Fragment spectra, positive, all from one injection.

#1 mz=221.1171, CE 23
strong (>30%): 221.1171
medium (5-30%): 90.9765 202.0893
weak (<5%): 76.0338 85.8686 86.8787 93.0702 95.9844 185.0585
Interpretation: Best ion formula, uncertain: C13H17O3+. May be an in-source fragment. tR 74 s.

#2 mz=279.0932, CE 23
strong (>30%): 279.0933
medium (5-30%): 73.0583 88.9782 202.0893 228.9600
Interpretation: Best ion formula, uncertain: C8H15N4O7+. This scan alone may not settle the call. tR 74 s.

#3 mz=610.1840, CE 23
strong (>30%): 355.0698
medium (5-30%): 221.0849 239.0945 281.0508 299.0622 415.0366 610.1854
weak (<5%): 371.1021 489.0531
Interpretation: Reads as siloxane background ion. Estimated probability 0.95. tR 74 s.

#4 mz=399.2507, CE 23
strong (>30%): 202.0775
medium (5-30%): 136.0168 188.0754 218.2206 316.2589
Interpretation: Candidate ion formulas, none certain: C18H40O7P+, score 0.16. The spectrum may be mixed. tR 76 s.

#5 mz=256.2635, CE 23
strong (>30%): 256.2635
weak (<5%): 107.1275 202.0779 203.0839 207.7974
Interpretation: Best ion formula, uncertain: C16H34NO+. This ion alone may not settle the call. tR 78 s.

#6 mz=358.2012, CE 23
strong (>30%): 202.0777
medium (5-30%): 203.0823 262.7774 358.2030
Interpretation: Ion formula C21H28NO4+; adduct and structure open. This scan alone may not settle the call. Some main peaks are unassigned, so the spectrum may be mixed. tR 78 s.

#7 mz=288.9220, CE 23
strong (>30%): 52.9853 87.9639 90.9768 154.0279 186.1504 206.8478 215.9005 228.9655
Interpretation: Reads as inorganic or metal-containing ion. Estimated probability 0.65. tR 79 s.

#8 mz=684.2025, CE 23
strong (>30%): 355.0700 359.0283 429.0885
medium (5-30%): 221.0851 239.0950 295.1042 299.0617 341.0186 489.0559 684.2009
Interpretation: Reads as siloxane background ion. Estimated probability 0.95. tR 80 s.

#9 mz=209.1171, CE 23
strong (>30%): 135.0804 [C9H11O+ loss of C3H6O2] 209.1173 [C12H17O3+ precursor]
weak (<5%): 181.0855 [C10H13O3+ loss of C2H4] 197.1658
Interpretation: C12H17O3+; most likely C12H16O3 as [M+H]+. No structure assigned. Estimated probability 0.72. tR 81 s.
Possible structures for C12H16O3 [M+H]+ (probability): 0.11 ethyl 2-(4-ethylphenoxy)acetate, CCOC(=O)COc1ccc(CC)cc1; 0.89 not listed

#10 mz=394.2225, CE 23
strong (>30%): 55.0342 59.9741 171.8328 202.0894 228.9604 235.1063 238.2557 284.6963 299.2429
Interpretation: Best ion formula, uncertain: C21H32NO6+. This scan alone may not settle the call. Some main peaks are unassigned, so the spectrum may be mixed. tR 84 s.

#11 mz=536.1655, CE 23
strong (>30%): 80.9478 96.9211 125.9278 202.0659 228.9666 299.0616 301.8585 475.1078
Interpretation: Reads as siloxane background ion. This scan alone may not settle the call. Estimated probability 0.93. tR 84 s.

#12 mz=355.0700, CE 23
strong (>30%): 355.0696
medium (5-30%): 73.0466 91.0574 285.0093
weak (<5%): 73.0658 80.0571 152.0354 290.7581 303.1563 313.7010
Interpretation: Reads as siloxane background ion. Estimated probability 0.95. tR 85 s.

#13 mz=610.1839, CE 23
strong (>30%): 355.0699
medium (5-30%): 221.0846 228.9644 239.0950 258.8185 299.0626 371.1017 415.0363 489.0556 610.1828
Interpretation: Reads as siloxane background ion. Estimated probability 0.95. tR 85 s.

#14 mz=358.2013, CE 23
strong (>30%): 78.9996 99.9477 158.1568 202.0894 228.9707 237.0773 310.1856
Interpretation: Best ion formula, uncertain: C21H28NO4+. This scan alone may not settle the call. Some main peaks are unassigned, so the spectrum may be mixed. tR 89 s.

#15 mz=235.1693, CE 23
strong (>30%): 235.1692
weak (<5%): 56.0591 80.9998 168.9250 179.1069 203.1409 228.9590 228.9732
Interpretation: Ion formula C15H23O2+; adduct and structure open. This scan alone may not settle the call. tR 90 s.

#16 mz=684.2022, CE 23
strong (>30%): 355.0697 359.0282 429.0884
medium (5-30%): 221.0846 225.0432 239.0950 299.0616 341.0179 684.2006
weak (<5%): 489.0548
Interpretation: Reads as siloxane background ion. Estimated probability 0.95. tR 91 s.

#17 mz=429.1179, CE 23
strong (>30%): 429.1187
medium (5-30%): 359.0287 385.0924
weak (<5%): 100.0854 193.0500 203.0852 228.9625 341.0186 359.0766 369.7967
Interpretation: Reads as siloxane background ion. Estimated probability 0.95. tR 93 s.

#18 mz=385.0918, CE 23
strong (>30%): 385.0923 [C20H17O8+ precursor]
weak (<5%): 168.0475 193.0495 [C10H9O4+] 202.0780 [C16H10+•] 228.9698 359.0786
Interpretation: Tentatively O=C1OCCOC(=O)c2ccc(cc2)C(=O)OCCOC(=O)c2ccc1cc2 (C20H16O8, [M+H]+). This scan alone may not settle the call. Estimated probability 0.57. tR 93 s.
Possible structures for C20H16O8 [M+H]+ (probability): 0.57 O=C1OCCOC(=O)c2ccc(cc2)C(=O)OCCOC(=O)c2ccc1cc2; 0.03 O=C1OCCOC(=O)c2cccc(c2)C(=O)OCCOC(=O)c2cccc1c2; 0.40 not listed

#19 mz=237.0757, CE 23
strong (>30%): 237.0755 [C12H13O5+ precursor]
medium (5-30%): 193.0494 [C10H9O4+ loss of C2H4O]
weak (<5%): 57.0772 102.9713 103.0719 149.0230 [C8H5O3+ loss of C4H8O2] 202.0773 228.9611
Interpretation: Ion formula C12H13O5+; adduct and structure open. This scan alone may not settle the call. Estimated probability 0.95. tR 94 s.
Possible structures (probability): 0.23 Bis(2-Hydroxyethyl) terephthalate, O=C(OCCO)c1ccc(C(=O)OCCO)cc1 as [M+H-H2O]+; 0.07 O=C1OCCOCCOC(=O)c2ccccc21 as [M+H]+; 0.06 O=C1OCCOCCOC(=O)c2cccc1c2 as [M+H]+; 0.06 O=C1OCCOCCOC(=O)c2ccc1cc2 as [M+H]+; 0.58 not listed

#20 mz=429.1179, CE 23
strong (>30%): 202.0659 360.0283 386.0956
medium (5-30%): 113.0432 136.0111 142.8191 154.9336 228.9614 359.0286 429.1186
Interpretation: Reads as siloxane background ion. This scan alone may not settle the call. Estimated probability 0.93. tR 95 s.

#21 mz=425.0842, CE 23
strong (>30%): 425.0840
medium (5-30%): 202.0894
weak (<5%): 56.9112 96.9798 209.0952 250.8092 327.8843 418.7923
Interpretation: Reads as inorganic or metal-containing ion. Estimated probability 0.65. tR 95 s.

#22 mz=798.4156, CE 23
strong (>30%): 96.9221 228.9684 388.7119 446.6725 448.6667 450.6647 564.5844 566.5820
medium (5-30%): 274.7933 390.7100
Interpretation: Unassigned. tR 98 s.

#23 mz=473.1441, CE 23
strong (>30%): 473.1439 [C24H25O10+ precursor]
medium (5-30%): 385.0911 [C20H17O8+ loss of C4H8O2] 429.1169 [C22H21O9+ loss of C2H4O]
weak (<5%): 190.8479 256.1259 283.3079
Interpretation: Tentatively O=C1OCCOCCOC(=O)c2cccc(c2)C(=O)OCCOCCOC(=O)c2cccc1c2 or a related isomer (C24H24O10, [M+H]+). This scan alone may not settle the call. Estimated probability 0.51. tR 99 s.
Possible structures for C24H24O10 [M+H]+ (probability): 0.29 O=C1OCCOCCOC(=O)c2ccc(cc2)C(=O)OCCOCCOC(=O)c2ccc1cc2; 0.21 O=C1OCCOCCOC(=O)c2cccc(c2)C(=O)OCCOCCOC(=O)c2cccc1c2; 0.04 O=C1OCCOCCOC(=O)c2ccccc2C(=O)OCCOCCOC(=O)c2ccccc21; 0.46 not listed

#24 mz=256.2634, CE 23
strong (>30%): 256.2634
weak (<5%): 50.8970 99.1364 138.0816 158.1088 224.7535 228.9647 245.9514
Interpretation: Best ion formula, uncertain: C16H34NO+. tR 99 s.

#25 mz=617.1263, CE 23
strong (>30%): 617.1257 [C30H26NaO13+ precursor]
medium (5-30%): 215.0318 [C10H8NaO4+] 237.0755 [C12H13O5+]
weak (<5%): 89.0599 [C4H9O2+] 94.0643 429.1182 [C22H21O9+] 500.3266
Interpretation: Tentatively O=C(O)c1ccc(C(=O)OCCOC(=O)c2ccc(C(=O)OCCOC(=O)c3ccc(C(=O)OCCO)cc3)cc2)cc1 (C30H26O13, [M+Na]+). Likely class: Carboxylic acids and derivatives. Estimated probability 0.65. tR 100 s.
Possible structures for C30H26O13 [M+Na]+ (probability): 0.65 O=C(O)c1ccc(C(=O)OCCOC(=O)c2ccc(C(=O)OCCOC(=O)c3ccc(C(=O)OCCO)cc3)cc2)cc1; 0.35 not listed

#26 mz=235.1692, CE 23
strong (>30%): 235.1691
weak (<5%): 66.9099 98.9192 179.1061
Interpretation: Ion formula C15H23O2+; adduct and structure open. tR 101 s.

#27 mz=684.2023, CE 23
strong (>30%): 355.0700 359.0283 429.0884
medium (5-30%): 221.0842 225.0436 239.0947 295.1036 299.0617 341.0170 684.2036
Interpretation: Reads as siloxane background ion. Estimated probability 0.95. tR 102 s.

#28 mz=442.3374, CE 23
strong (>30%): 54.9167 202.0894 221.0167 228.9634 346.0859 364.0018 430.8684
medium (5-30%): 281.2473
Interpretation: Best ion formula, uncertain: C21H48NO8+. This ion alone may not settle the call. tR 102 s.

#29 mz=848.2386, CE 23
strong (>30%): 112.8958 114.8930 193.0497 [C10H9O4+] 237.0754 [C12H13O5+] 385.0916 [C20H17O8+] 429.1172 [C22H21O9+] 621.1589 [C32H29O13+] 813.2026 [C42H37O17+ loss of H2O + NH3]
medium (5-30%): 538.5742 665.1857 [C34H33O14+]
Interpretation: C42H42NO18+; most likely C42H38O18 as [M+NH4]+. No structure assigned. Estimated probability 0.78. tR 104 s.
Possible structures for C42H38O18 [M+NH4]+ (probability): 0.48 O=C(OCCO)c1ccc(C(=O)OCCOC(=O)c2ccc(C(=O)OCCOC(=O)c3ccc(C(=O)OCCOC(=O)c4ccc(C(=O)OCCO)cc4)cc3)cc2)cc1; 0.52 not listed

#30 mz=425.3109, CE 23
strong (>30%): 59.0492 [C3H7O+] 117.0910 [C6H13O2+] 228.9700
medium (5-30%): 107.0084 175.1327 [C9H19O3+] 179.8730 368.3770 388.1064
Interpretation: Likely PPG (7), CC(O)COC(C)COC(C)COC(C)COC(C)COC(C)COC(C)CO (C21H44O8, [M+H]+). This scan alone may not settle the call. Estimated probability 0.72. tR 104 s.
Possible structures for C21H44O8 [M+H]+ (probability): 0.72 PPG (7), CC(O)COC(C)COC(C)COC(C)COC(C)COC(C)COC(C)CO; 0.07 CC(O)COCC(C)OCC(C)OCC(C)OCC(C)OCC(C)OCC(C)O; 0.21 not listed

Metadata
Source: Homo sapiens
Acquired on: Thermo Orbitrap Exploris 240
Study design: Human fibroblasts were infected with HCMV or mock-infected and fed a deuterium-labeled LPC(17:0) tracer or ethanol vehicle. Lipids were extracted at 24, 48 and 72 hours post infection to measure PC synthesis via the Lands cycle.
Run details: strain: HFF-hTERT fibroblasts; material: cultured fibroblast cells; treatment: mock infection; time: 72 hours post infection; sample source: Primary human fibroblast cells (HFF)
Study: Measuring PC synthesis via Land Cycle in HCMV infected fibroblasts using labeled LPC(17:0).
